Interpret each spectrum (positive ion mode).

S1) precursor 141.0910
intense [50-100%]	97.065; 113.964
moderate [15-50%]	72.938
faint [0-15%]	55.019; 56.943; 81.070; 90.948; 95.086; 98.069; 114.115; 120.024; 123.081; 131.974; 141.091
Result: Ion formula C8H13O2+; adduct and structure open. Some main peaks are unassigned, so the spectrum may be mixed. RT = 2.2 min

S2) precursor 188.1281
intense [50-100%]	86.061 [C4H8NO+]; 107.086 [C8H11+ (CH7NO3 lost)]; 125.096 [C8H13O+ (CH5NO2 lost)]; 135.080 [C9H11O+ (2 H2O + NH3 lost)]; 153.091 [C9H13O2+ (H2O + NH3 lost)]; 170.117 [C9H16NO2+ (H2O lost)]
moderate [15-50%]	79.055 [C6H7+]; 83.086 [C6H11+]; 87.045 [C4H7O2+]; 93.070 [C7H9+ (C2H9NO3 lost)]; 97.102 [C7H13+ (C2H5NO3 lost)]; 142.123 [C8H16NO+ (CH2O2 lost)]; 152.107 [C9H14NO+ (2 H2O lost)]
faint [0-15%]	55.055 [C4H7+]; 57.071 [C4H9+]; 67.055 [C5H7+]; 72.081 [C4H10N+]; 81.070 [C6H9+]; 85.029 [C4H5O2+]; 91.888; 102.128 [C6H16N+ (C3H2O3 lost)]; 108.089; 109.102 [C8H13+ (CH5NO3 lost)]; 111.081 [C7H11O+ (C2H7NO2 lost)]; 117.070 [C9H9+ (H9NO3 lost)]; 121.966; 124.112 [C8H14N+ (CH2O2 + H2O lost)]; 126.100; 136.084; 147.117; 148.977; 154.094; 166.988; 170.154; 171.101 [C9H15O3+ (NH3 lost)]; 171.121
Result: Tentatively 9-amino-9-oxononanoic acid, NC(=O)CCCCCCCC(=O)O (C9H17NO3, [M+H]+). RT = 2.3 min.
Possible structures for C9H17NO3 [M+H]+ (probability): 9-amino-9-oxononanoic acid, NC(=O)CCCCCCCC(=O)O: 50%; 8-amino-7-oxononanoic acid, CC(N)C(=O)CCCCCC(=O)O: 7%; 8-amino-2-methyl-8-oxooctanoic acid, CC(CCCCCC(N)=O)C(=O)O: 5%; not listed: 38%

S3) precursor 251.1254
intense [50-100%]	251.125 [precursor]
faint [0-15%]	67.055 [C5H7+]; 80.903; 93.071 [C7H9+]; 99.044 [C5H7O2+]; 135.080 [C9H11O+]; 153.091 [C9H13O2+ (C3H7NaO2 lost)]; 171.101 [C9H15O3+ (C3H5NaO lost)]; 180.129; 181.086 [C10H13O3+ (C2H7NaO lost)]; 187.916; 193.083 [C9H14NaO3+ (C3H6O lost)]; 199.096 [C10H15O4+ (C2H5Na lost)]; 210.110; 211.940; 217.107; 230.013
Result: Likely formula C12H20O4 ([M+Na]+, ion C12H20NaO4+). RT = 2.3 min

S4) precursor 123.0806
intense [50-100%]	79.018 [C5H3O+ (C3H8 lost)]; 95.086 [C7H11+ (CO lost)]; 123.081 [precursor]
moderate [15-50%]	56.966; 67.055 [C5H7+ (C3H4O lost)]; 70.013; 79.055 [C6H7+ (C2H4O lost)]; 81.070 [C6H9+ (C2H2O lost)]; 88.024
faint [0-15%]	55.019; 55.055 [C4H7+ (C4H4O lost)]; 55.935; 57.034; 65.039; 80.016; 80.050; 80.058; 81.015; 82.014; 83.061; 84.045; 93.070 [C7H9+ (CH2O lost)]; 95.050 [C6H7O+ (C2H4 lost)]; 96.045; 96.089; 97.008; 97.029; 100.025; 105.070 [C8H9+ (H2O lost)]; 118.035
Result: Likely formula C8H10O ([M+H]+, ion C8H11O+). RT = 2.2 min

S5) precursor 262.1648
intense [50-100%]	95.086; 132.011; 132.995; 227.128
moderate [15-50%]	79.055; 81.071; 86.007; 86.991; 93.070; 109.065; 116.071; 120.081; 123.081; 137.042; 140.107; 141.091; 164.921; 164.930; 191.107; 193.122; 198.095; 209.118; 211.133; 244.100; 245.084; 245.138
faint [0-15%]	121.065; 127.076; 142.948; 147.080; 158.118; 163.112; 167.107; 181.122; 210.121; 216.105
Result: Tentative composition C12H24NO5+. RT = 2.3 min

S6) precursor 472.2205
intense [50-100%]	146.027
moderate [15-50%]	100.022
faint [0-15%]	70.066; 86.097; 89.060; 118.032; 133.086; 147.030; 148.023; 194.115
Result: Low-mass fragments fit 133.086 C6H13O3+, 89.060 C4H9O2+. Ranked ion formulas (unconfirmed): C19H38NO10S+ (score 0.21, explains 68%). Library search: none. RT = 2.4 min

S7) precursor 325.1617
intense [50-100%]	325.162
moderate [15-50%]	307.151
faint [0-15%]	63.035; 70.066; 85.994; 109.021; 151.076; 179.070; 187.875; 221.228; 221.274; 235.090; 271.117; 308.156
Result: Losses from the precursor: H2O to 307.151. Low-mass fragments fit 70.066 C4H8N+. Possible markers: 70.066 (proline immonium). Formula: undetermined. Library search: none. RT = 2.4 min

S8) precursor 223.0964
intense [50-100%]	223.096 [precursor]
faint [0-15%]	85.029 [C4H5O2+]; 91.055 [C7H7+]; 93.070 [C7H9+]; 99.044 [C5H7O2+]; 105.070 [C8H9+]; 107.049 [C7H7O+]; 107.086 [C8H11+]; 109.065 [C7H9O+]; 113.964; 119.086 [C9H11+]; 121.065 [C8H9O+]; 123.081 [C8H11O+]; 132.959; 135.080 [C9H11O+ (C3H4O3 lost)]; 137.096 [C9H13O+ (C3H2O3 lost)]; 137.964; 141.959; 149.023 [C8H5O3+ (C4H10O lost)]; 149.096 [C10H13O+ (C2H2O3 lost)]; 151.075 [C9H11O2+ (C3H4O2 lost)]; 155.975; 156.982; 159.969; 161.096 [C11H13O+ (CH2O3 lost)]; 164.047 [C9H8O3+•]; 165.054 [C9H9O3+ (C3H6O lost)]; 165.091 [C10H13O2+ (C2H2O2 lost)]; 177.956; 179.070 [C10H11O3+ (C2H4O lost)]; 180.078 [C10H12O3+•]; 182.962; 189.090; 200.972; 207.101; 207.138
Result: Tentative composition C12H15O4+. The call may need more than this one scan. RT = 2.3 min

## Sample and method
Species: Homo sapiens
MS platform: Q Exactive
Study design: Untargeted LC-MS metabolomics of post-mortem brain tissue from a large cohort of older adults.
Material: brain tissue
Project: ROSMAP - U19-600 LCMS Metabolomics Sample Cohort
